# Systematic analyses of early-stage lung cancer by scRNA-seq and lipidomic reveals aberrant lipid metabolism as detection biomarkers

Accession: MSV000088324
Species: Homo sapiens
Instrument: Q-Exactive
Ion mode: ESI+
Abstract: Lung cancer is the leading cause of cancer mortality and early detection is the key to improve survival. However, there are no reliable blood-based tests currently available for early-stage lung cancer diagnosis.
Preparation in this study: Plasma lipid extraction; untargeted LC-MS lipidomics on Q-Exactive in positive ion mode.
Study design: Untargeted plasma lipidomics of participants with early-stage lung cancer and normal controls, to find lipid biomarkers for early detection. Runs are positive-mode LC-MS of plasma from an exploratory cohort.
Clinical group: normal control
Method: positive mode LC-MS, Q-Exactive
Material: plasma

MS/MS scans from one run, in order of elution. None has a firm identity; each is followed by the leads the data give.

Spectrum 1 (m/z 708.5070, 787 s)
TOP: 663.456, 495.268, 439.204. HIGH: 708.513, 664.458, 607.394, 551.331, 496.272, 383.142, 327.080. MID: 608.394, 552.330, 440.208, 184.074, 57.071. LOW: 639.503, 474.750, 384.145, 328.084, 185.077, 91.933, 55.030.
Precursor loses C2H7N to 663.456. Small ions: 57.071 C4H9+.

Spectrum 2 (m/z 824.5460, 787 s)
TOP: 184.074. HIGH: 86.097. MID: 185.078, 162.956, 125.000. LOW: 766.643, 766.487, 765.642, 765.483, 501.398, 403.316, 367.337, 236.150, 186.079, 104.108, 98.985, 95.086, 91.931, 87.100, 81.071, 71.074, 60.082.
Ion formula probably C43H80NNaO10P+. Another ion of the same compound would help confirm this.

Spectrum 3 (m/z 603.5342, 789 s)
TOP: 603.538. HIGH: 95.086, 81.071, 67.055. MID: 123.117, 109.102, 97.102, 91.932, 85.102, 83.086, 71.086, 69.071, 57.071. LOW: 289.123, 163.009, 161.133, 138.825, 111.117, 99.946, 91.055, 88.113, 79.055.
Peaks explained: 95.086 C7H11+, 81.071 C6H9+, 67.055 C5H7+. Ion formula probably C39H71O4+.

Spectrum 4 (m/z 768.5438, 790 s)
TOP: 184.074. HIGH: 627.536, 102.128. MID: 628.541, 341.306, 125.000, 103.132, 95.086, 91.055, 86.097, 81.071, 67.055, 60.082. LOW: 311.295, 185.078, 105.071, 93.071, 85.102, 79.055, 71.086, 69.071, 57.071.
Small ions: 102.128 C6H16N+, 95.086 C7H11+, 86.097 C5H12N+.

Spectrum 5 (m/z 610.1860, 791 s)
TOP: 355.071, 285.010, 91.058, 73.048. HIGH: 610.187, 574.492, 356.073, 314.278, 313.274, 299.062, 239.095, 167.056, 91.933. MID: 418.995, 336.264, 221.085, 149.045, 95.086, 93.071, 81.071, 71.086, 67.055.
Reads as siloxane background ion.

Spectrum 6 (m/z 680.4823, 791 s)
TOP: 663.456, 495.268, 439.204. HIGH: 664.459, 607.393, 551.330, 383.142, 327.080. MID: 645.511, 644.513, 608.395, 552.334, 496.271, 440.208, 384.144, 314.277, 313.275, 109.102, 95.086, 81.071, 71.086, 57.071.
Precursor loses NH3 to 663.456. Assigned ions: 663.456 C42H64O4P+, 551.330 C34H48O4P+, 495.268 C30H40O4P+, 439.204 C26H32O4P+, 383.142 C22H24O4P+, 327.080 C18H16O4P+. Likely Tris(2,4-di-tert-butylphenyl)phosphate, CC(C)(C)c1ccc(OP(=O)(Oc2ccc(C(C)(C)C)cc2C(C)(C)C)Oc2ccc(C(C)(C)C)cc2C(C)(C)C)c(C(C)(C)C)c1 (C42H63O4P, [M+NH4]+).
Candidates for C42H63O4P [M+NH4]+, with the chance of each: Tris(2,4-di-tert-butylphenyl)phosphate, CC(C)(C)c1ccc(OP(=O)(Oc2ccc(C(C)(C)C)cc2C(C)(C)C)Oc2ccc(C(C)(C)C)cc2C(C)(C)C)c(C(C)(C)C)c1: 83% | not listed: 17%

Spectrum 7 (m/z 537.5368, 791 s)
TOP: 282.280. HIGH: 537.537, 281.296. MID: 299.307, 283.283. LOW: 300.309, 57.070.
Main product ions: 299.307 C18H39N2O+, 282.280 C18H36NO+, 281.296 C18H37N2+. [M+H]+ of C34H68N2O2; a weak lead is N-[2-(hexadecanoylamino)ethyl]hexadecanamide, CCCCCCCCCCCCCCCC(=O)NCCNC(=O)CCCCCCCCCCCCCCC or something close to it.
Candidates for C34H68N2O2 [M+H]+, with the chance of each: N-[2-(hexadecanoylamino)ethyl]hexadecanamide, CCCCCCCCCCCCCCCC(=O)NCCNC(=O)CCCCCCCCCCCCCCC: 68% | not listed: 32%

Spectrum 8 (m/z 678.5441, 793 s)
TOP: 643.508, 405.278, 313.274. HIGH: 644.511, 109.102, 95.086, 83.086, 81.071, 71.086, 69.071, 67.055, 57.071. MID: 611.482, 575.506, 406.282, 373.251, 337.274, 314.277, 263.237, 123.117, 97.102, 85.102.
Precursor loses H2O + NH3 to 643.508. Small ions: 95.086 C7H11+, 81.071 C6H9+, 71.086 C5H11+. Tentative formulas, best first: C37H77NO7P+ (score 0.48, explains 95%).

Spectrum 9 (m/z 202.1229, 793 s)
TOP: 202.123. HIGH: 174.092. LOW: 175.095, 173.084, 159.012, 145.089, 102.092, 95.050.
Precursor loses C2H4 to 174.092. [M+H]+ of C13H15NO; best candidate, uncertain: 6-ethoxy-2,4-dimethylquinoline, CCOc1ccc2nc(C)cc(C)c2c1.
Candidates for C13H15NO [M+H]+, with the chance of each: 6-ethoxy-2,4-dimethylquinoline, CCOc1ccc2nc(C)cc(C)c2c1: 66% | not listed: 34%

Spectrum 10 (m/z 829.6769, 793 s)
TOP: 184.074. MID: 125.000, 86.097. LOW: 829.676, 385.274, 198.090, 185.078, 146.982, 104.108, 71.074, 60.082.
Assigned ions: 184.074 C5H15NO4P+, 86.097 C5H12N+. Ion formula probably C47H94N2O7P+.

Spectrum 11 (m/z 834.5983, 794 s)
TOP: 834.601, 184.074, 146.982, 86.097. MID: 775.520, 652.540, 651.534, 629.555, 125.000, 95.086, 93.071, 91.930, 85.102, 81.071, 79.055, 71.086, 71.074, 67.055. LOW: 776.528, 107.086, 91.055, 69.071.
Peaks explained: 146.982 C2H5NaO4P+, 95.086 C7H11+, 93.071 C7H9+, 86.097 C5H12N+, 81.071 C6H9+, 71.086 C5H11+. Ion C46H86NNaO8P+, likely [M+Na]+ of C46H86NO8P; structure open. Likely class: Glycerophospholipids.

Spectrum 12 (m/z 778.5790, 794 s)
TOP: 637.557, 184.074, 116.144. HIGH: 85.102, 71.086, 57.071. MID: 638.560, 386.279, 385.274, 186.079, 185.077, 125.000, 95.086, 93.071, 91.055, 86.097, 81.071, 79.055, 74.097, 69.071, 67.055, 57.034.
Assigned ions: 184.074 C5H15NO4P+, 116.144 C7H18N+, 86.097 C5H12N+, 85.102 C6H13+, 71.086 C5H11+, 57.071 C4H9+. Ion formula probably C45H81NO7P+. Likely class: Glycerophospholipids.

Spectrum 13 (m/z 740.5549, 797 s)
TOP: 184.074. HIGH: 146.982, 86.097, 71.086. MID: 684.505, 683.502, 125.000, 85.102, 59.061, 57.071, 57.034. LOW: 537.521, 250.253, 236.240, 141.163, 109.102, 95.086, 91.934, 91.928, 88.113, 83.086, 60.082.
Ion formula probably C40H80NNaO7P+. Another ion of the same compound would help confirm this.

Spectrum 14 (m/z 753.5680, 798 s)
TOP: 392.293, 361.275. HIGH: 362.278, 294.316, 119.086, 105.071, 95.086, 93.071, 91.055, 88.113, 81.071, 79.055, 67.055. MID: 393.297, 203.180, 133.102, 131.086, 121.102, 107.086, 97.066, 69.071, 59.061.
Likely the lipid PE O-38:5 (C43H78NO7P, [M+H]+). What was isolated is the M+1 isotope of that ion.

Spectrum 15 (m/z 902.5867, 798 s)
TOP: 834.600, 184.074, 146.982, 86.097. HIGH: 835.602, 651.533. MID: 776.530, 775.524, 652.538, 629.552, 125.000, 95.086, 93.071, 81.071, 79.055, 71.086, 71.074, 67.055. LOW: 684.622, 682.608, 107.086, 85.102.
Ion formula probably C49H86NNaO10P+. Another ion of the same compound would help confirm this.

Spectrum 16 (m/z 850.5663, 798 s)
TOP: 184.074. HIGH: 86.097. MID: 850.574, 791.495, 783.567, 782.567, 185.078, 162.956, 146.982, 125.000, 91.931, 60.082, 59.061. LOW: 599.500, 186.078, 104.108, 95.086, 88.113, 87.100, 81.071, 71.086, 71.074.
Small ions: 86.097 C5H12N+, 60.082 C3H10N+, 59.061 C2H7N2+.

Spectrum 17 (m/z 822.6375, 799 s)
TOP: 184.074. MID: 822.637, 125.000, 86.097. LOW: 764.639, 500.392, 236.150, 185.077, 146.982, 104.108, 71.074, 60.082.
Likely the lipid PC O-40:5 (C48H88NO7P, [M+H]+).

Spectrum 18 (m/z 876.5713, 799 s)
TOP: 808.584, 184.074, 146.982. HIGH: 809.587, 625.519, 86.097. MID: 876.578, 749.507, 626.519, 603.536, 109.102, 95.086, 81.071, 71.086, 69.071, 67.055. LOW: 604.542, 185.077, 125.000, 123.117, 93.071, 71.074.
Small ions: 95.086 C7H11+, 86.097 C5H12N+, 81.071 C6H9+.

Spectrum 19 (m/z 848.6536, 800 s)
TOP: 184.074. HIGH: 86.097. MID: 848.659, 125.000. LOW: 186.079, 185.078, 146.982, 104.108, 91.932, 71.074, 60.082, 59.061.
Fragments: 184.074 C5H15NO4P+, 125.000 C2H6O4P+, 86.097 C5H12N+. Ion C50H91NO7P+, likely [M+H]+ of C50H90NO7P; structure open.

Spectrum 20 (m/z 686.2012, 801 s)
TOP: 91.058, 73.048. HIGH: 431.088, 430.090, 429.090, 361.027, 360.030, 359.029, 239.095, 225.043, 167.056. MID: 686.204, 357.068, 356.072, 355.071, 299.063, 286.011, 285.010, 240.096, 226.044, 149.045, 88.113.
Reads as siloxane background ion.

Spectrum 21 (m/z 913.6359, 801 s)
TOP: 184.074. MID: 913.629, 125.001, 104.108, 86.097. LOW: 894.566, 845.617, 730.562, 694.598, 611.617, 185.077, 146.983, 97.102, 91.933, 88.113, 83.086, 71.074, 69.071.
Small ions: 104.108 C5H14NO+, 86.097 C5H12N+.

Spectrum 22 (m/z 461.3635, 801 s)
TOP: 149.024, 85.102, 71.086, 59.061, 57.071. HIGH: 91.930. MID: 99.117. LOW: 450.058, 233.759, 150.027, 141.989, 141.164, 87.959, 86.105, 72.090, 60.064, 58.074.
[M+H]+ of C29H48O4; a weak lead is CC(C)CCCCCCCCOC(=O)c1ccccc1C(=O)OCCCCCCCC(C)C or something close to it. Likely class: Benzene and substituted derivatives.
Candidates for C29H48O4 [M+H]+, with the chance of each: CC(C)CCCCCCCCOC(=O)c1ccccc1C(=O)OCCCCCCCC(C)C: 10% | 1-O-decyl 2-O-undecyl benzene-1,2-dicarboxylate, CCCCCCCCCCCOC(=O)c1ccccc1C(=O)OCCCCCCCCCC: 8% | CC(C)CCCCCCCCCCOC(=O)c1ccccc1C(=O)OCCCCCC(C)C: 5% | 1-O-decyl 2-O-(9-methyldecyl) benzene-1,2-dicarboxylate, CCCCCCCCCCOC(=O)c1ccccc1C(=O)OCCCCCCCCC(C)C: 4% | 2-O-(8-methylnonyl) 1-O-undecyl benzene-1,2-dicarboxylate, CCCCCCCCCCCOC(=O)c1ccccc1C(=O)OCCCCCCCC(C)C: 3% | not listed: 70%
